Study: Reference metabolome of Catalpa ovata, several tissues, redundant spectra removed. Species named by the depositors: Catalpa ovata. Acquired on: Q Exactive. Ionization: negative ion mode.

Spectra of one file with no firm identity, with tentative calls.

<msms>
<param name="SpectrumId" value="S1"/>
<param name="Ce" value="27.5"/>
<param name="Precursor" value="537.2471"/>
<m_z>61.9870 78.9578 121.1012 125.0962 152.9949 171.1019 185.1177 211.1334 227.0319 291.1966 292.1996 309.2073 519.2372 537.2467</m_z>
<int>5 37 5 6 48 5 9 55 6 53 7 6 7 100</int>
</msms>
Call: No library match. Ranked ion formulas (unconfirmed): C25H38N4O7P- (74% of fragment height). Neutral losses: H2O to 519.2372.

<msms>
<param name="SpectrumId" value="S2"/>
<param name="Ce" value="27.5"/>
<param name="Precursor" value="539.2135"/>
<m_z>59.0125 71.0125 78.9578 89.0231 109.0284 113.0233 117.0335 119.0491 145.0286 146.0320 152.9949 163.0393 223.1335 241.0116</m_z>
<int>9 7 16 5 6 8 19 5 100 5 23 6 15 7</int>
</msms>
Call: Likely formula C26H36O12 ([M-H]-, ion C26H35O12-).

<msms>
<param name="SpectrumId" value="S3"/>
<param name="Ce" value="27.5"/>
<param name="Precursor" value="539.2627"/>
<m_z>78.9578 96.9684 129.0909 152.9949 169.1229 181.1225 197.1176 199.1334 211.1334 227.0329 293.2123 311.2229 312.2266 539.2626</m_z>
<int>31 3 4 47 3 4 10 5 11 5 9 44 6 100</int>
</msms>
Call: Likely formula C24H45O11P ([M-H]-, ion C24H44O11P-).
